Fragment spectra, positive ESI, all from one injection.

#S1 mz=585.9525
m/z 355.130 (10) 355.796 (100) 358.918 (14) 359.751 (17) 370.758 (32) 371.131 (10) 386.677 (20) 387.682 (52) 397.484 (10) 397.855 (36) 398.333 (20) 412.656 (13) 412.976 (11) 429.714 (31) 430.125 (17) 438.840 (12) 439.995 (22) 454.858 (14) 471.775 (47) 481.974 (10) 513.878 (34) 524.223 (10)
Reads as inorganic or metal-containing ion. (p = 0.65). Retention 51.6 min.

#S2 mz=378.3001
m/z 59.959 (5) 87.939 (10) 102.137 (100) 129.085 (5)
Best ion formula, uncertain: C23H40NO3+. Much of the strong signal is not assigned to this ion. Retention 51.6 min.

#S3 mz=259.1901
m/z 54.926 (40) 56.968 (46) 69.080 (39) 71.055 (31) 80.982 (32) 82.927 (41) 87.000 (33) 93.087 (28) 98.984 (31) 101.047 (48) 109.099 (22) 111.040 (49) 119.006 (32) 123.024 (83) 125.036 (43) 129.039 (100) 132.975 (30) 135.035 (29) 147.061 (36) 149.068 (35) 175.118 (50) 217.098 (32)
Unassigned. Retention 51.6 min.

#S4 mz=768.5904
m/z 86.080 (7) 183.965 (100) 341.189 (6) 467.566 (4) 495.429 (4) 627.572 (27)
Best ion formula, uncertain: C44H83NO7P+. Retention 51.6 min.

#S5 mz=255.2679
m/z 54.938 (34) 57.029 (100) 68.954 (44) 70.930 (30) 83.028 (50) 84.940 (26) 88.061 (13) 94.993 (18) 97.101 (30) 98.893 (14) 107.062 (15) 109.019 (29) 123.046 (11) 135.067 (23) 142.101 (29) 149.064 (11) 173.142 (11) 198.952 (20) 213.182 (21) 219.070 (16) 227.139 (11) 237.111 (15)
Unassigned. Retention 51.6 min.

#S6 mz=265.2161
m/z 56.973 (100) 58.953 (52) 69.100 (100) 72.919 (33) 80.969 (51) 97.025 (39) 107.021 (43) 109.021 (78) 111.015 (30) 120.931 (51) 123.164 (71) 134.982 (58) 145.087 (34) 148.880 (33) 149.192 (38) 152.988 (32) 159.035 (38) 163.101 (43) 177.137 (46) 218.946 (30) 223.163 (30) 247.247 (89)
Not annotated. Retention 51.6 min.

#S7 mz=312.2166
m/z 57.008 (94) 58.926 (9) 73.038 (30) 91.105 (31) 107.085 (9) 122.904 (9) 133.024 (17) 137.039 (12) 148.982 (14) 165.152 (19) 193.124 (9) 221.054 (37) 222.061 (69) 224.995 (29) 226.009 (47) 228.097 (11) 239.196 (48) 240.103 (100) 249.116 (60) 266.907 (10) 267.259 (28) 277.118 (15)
Not annotated. Retention 51.6 min.

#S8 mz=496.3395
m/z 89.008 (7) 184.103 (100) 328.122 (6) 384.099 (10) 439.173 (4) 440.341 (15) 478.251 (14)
Best ion formula, uncertain: C24H51NO7P+. A better scan would help confirm this. Much of the strong signal is not assigned to this ion. Retention 51.6 min.

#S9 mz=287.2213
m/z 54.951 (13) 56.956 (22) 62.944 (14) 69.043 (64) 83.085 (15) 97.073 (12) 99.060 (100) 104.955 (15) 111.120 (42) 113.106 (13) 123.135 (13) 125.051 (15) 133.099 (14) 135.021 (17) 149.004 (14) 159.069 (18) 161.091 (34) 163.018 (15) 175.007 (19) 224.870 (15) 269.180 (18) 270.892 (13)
Not annotated. Retention 51.6 min.

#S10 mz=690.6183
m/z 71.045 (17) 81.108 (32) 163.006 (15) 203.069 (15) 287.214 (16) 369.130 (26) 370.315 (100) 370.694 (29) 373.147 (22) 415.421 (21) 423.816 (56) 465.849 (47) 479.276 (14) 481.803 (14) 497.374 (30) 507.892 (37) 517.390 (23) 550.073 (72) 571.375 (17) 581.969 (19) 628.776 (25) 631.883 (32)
Best ion formula, uncertain: C47H80NO2+. A better scan would help confirm this. Much of the strong signal is not assigned to this ion. Retention 51.6 min.

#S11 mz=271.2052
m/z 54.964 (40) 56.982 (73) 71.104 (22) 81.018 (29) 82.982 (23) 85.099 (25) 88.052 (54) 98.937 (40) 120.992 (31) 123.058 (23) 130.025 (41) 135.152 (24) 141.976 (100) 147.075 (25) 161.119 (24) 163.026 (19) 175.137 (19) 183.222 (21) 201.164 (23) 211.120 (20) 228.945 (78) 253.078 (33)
Unassigned. Retention 51.6 min.

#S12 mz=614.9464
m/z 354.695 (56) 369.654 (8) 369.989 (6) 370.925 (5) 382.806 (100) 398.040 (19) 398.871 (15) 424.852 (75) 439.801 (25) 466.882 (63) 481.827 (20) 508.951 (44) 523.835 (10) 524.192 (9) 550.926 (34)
Reads as inorganic or metal-containing ion. (p = 0.65). Retention 51.7 min.

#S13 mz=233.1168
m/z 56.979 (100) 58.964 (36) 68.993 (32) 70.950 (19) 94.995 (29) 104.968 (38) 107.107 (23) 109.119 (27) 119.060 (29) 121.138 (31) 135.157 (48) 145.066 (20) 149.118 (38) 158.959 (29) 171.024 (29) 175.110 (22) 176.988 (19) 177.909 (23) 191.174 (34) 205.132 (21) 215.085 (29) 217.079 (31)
Best ion formula, uncertain: C14H17O3+. A better scan would help confirm this. Much of the strong signal is not assigned to this ion. Retention 51.7 min.

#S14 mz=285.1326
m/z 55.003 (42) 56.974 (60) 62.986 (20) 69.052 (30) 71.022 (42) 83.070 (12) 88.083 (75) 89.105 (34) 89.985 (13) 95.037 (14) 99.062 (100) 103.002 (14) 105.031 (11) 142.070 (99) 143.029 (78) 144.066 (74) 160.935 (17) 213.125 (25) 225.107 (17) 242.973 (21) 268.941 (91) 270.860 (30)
Unknown. Retention 51.7 min.

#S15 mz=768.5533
m/z 184.137 (100) 341.164 (6) 495.559 (8) 523.451 (4)[C36H59O2+] 551.719 (4) 627.441 (5) 627.770 (13)
Best ion formula, uncertain: C43H79NO8P+. (p = 0.57). Retention 51.7 min.

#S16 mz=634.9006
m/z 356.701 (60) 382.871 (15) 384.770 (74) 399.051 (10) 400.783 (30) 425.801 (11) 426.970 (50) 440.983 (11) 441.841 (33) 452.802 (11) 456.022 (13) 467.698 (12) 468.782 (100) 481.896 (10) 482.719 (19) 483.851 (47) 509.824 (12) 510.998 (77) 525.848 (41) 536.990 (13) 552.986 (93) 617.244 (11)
Reads as inorganic or metal-containing ion. (p = 0.65). Retention 51.7 min.

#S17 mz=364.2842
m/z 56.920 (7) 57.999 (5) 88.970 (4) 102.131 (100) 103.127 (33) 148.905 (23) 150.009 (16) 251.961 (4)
Best ion formula, uncertain: C22H38NO3+. A better scan would help confirm this. Much of the strong signal is not assigned to this ion. Retention 51.7 min.

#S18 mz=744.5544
m/z 109.090 (6) 184.073 (100)[C5H15NO4P+] 497.675 (7) 512.904 (5) 539.918 (12) 603.523 (33) 603.843 (9) 621.924 (4)
Best ion formula, uncertain: C41H79NO8P+. Class: Glycerophospholipids. (p = 0.81). Retention 51.7 min.

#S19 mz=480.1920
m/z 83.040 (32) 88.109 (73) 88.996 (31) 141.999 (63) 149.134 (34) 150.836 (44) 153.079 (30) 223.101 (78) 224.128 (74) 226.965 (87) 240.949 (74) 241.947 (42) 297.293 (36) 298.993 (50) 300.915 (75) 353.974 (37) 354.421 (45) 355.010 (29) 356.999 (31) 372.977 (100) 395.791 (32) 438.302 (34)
Not annotated. Retention 51.7 min.

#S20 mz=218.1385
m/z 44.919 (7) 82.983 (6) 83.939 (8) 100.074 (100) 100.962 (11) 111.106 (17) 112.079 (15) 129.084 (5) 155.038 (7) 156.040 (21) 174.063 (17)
Best ion formula, uncertain: C10H20NO4+. Retention 51.7 min.

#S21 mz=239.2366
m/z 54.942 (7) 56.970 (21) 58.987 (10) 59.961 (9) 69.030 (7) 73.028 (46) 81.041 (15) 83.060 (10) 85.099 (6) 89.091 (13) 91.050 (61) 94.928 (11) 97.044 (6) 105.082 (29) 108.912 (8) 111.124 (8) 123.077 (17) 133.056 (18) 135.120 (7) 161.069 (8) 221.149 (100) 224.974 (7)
Not annotated. Retention 51.7 min.

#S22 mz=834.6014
m/z 86.003 (6) 184.001 (100)[C3H7NO6P+] 354.906 (5) 356.961 (4) 651.713 (12) 775.632 (4)
A weak lead: PC 40:6, C48H84NO8P, [M+H]+. (p = 0.66). Retention 51.7 min.

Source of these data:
Sample origin: Homo sapiens
Acquired on: Orbitrap Eclipse
Study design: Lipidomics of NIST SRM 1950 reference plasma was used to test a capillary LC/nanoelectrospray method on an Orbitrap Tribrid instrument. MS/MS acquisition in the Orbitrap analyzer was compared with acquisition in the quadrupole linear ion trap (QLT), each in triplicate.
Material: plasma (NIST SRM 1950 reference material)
Method: MS/MS in quadrupole linear ion trap
Study: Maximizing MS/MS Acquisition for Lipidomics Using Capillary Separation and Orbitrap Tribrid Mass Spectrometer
